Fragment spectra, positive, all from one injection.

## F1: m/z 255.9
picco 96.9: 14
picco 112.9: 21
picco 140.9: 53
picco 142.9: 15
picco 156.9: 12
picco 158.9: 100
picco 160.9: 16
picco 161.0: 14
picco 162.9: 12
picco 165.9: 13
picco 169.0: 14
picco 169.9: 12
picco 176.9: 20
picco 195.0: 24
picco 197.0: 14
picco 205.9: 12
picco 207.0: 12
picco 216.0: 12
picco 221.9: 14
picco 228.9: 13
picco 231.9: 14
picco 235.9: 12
Reads as inorganic or metal-containing ion. (p = 0.65). Elutes at 13.3 min.

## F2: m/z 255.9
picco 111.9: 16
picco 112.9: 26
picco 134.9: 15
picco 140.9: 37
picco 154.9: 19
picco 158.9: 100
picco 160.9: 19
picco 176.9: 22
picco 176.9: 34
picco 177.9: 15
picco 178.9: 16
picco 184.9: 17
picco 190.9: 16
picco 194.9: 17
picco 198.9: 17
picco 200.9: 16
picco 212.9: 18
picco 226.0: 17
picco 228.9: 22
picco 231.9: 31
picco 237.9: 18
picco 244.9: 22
Reads as inorganic or metal-containing ion. (p = 0.65). Elutes at 13.4 min.

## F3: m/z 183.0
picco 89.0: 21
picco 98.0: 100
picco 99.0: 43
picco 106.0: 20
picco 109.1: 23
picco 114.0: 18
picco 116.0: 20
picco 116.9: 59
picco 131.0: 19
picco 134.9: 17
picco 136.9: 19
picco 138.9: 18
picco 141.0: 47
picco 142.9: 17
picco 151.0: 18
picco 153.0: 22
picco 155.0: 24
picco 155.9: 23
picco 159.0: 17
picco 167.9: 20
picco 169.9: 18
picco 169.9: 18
Reads as inorganic or metal-containing ion. (p = 0.65). Elutes at 13.4 min.

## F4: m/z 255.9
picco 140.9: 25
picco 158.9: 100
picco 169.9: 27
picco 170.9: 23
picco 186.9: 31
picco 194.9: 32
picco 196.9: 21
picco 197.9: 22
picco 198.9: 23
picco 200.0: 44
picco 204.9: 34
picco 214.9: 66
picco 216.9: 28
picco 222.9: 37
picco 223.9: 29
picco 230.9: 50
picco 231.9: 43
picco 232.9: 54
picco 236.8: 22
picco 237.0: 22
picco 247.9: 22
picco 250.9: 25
Reads as inorganic or metal-containing ion. (p = 0.65). Elutes at 13.4 min.

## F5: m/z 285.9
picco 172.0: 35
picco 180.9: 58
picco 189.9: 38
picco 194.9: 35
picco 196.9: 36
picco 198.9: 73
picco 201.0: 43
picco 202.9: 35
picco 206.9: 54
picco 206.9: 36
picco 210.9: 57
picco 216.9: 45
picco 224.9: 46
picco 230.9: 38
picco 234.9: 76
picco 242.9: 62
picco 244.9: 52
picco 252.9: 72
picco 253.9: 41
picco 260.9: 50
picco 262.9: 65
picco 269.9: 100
Reads as inorganic or metal-containing ion. (p = 0.65). Elutes at 13.4 min.

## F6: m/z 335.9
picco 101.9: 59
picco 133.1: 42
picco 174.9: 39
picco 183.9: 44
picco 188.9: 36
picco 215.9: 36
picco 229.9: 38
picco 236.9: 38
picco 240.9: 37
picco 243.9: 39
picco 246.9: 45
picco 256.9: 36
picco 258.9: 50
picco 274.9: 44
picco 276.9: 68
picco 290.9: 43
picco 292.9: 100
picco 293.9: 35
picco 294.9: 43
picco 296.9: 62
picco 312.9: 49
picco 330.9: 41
Reads as inorganic or metal-containing ion. (p = 0.65). Elutes at 13.4 min.

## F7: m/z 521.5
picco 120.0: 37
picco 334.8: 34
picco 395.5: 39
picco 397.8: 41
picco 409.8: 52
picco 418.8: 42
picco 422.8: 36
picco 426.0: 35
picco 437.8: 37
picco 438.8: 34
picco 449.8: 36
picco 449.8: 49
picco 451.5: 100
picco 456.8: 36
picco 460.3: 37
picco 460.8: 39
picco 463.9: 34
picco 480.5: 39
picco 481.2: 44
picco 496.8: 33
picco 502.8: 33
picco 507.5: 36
Reads as inorganic or metal-containing ion. (p = 0.65). Elutes at 13.4 min.

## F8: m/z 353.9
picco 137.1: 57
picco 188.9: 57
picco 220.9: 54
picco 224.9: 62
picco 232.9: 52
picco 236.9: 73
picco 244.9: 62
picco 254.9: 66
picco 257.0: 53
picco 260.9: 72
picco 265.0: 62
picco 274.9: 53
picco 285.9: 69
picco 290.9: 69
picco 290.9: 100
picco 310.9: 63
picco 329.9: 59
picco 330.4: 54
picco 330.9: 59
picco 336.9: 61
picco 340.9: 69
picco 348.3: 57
Reads as inorganic or metal-containing ion. (p = 0.65). Elutes at 13.4 min.

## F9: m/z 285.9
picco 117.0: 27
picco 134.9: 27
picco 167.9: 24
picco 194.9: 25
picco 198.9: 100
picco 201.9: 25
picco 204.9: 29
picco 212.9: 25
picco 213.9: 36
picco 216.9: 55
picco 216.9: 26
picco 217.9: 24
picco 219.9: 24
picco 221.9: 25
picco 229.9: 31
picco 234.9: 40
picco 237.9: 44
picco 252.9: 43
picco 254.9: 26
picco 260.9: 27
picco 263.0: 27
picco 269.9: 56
Reads as inorganic or metal-containing ion. (p = 0.65). Elutes at 13.4 min.

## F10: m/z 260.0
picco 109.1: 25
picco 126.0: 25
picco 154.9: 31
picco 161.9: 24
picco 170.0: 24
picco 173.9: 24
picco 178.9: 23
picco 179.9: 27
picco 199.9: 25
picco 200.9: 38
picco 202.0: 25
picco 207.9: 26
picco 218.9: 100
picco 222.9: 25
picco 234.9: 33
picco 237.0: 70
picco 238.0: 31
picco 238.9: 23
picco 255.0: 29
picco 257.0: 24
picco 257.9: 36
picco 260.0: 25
Reads as inorganic or metal-containing ion. (p = 0.65). Elutes at 13.5 min.

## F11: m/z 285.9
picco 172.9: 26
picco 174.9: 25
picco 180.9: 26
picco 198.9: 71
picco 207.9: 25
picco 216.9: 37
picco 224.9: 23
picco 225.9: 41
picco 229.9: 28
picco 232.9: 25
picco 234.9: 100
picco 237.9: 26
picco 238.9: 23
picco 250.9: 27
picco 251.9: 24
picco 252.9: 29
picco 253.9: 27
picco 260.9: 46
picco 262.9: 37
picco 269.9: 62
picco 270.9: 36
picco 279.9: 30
Reads as inorganic or metal-containing ion. (p = 0.65). Elutes at 13.5 min.

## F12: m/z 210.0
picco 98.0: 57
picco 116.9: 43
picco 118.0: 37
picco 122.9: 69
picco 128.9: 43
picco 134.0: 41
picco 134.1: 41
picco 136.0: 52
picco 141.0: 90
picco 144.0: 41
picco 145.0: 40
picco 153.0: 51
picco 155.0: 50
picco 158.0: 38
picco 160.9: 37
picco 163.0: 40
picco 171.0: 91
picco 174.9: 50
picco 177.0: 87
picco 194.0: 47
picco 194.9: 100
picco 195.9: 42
Reads as inorganic or metal-containing ion. (p = 0.65). Elutes at 13.5 min.

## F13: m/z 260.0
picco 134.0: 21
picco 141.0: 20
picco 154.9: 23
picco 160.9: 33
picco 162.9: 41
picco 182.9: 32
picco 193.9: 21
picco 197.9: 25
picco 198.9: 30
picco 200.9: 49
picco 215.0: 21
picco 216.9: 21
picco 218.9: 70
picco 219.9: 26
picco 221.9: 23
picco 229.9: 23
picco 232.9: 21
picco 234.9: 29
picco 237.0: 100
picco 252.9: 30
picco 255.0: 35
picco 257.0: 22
Reads as inorganic or metal-containing ion. (p = 0.65). Elutes at 13.5 min.

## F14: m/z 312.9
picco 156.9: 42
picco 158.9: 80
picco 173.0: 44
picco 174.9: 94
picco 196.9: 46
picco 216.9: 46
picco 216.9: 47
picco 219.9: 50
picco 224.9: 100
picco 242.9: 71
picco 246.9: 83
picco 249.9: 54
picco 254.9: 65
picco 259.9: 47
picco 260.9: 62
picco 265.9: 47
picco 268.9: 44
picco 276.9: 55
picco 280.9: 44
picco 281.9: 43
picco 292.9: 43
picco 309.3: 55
Reads as inorganic or metal-containing ion. (p = 0.65). Elutes at 13.5 min.

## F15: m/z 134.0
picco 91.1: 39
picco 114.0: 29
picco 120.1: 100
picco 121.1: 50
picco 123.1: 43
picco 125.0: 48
Reads as inorganic or metal-containing ion. This scan alone may not settle the call. (p = 0.62). Elutes at 13.6 min.

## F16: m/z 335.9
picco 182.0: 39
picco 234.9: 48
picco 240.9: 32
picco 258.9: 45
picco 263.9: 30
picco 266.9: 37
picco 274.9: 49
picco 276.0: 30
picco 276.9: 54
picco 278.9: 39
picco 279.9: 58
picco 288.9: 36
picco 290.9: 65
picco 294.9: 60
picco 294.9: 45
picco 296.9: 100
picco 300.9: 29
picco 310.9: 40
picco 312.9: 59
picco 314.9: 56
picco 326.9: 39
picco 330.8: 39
Reads as inorganic or metal-containing ion. (p = 0.65). Elutes at 13.6 min.

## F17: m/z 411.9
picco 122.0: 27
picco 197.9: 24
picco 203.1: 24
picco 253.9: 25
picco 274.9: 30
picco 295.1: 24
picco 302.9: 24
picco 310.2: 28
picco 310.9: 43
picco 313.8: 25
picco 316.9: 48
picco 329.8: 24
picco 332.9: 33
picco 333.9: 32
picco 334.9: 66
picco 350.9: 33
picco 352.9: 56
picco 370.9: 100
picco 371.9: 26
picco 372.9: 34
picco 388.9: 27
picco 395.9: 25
Reads as inorganic or metal-containing ion. (p = 0.65). Elutes at 13.6 min.

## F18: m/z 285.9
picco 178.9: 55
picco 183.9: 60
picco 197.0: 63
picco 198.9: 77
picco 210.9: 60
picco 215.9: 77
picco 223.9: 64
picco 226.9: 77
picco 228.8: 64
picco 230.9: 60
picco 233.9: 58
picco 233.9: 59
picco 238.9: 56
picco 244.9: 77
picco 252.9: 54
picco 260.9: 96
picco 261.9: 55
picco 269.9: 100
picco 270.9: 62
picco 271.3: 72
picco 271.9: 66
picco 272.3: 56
Reads as inorganic or metal-containing ion. (p = 0.65). Elutes at 13.7 min.

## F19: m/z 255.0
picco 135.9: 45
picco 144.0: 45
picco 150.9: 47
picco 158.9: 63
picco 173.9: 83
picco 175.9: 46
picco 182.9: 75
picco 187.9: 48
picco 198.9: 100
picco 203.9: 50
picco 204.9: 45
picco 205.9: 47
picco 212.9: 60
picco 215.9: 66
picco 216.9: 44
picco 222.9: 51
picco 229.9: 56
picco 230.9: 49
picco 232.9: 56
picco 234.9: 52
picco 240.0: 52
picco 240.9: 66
Reads as inorganic or metal-containing ion. (p = 0.65). Elutes at 13.7 min.

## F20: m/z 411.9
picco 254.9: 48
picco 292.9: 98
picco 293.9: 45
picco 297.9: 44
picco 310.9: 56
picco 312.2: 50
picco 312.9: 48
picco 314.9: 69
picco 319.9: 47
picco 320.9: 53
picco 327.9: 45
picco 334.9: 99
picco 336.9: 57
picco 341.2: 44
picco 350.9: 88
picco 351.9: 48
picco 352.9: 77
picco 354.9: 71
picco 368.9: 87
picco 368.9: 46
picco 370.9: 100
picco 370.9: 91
Reads as inorganic or metal-containing ion. (p = 0.65). Elutes at 13.7 min.

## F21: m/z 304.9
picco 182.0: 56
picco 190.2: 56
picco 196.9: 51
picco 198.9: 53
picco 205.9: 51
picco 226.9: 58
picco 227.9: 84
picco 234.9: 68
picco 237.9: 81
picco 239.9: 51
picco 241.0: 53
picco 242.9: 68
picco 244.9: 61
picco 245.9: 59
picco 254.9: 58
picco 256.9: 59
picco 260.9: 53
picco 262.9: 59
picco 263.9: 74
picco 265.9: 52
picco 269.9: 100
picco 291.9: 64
Reads as inorganic or metal-containing ion. (p = 0.65). Elutes at 13.7 min.

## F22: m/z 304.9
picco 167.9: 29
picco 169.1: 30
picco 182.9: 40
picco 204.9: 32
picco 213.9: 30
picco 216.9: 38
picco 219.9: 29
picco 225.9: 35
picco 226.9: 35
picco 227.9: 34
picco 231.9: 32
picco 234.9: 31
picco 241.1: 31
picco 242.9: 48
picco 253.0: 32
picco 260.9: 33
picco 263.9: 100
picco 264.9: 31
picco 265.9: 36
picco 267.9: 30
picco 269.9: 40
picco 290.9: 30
Reads as inorganic or metal-containing ion. (p = 0.65). Elutes at 13.7 min.
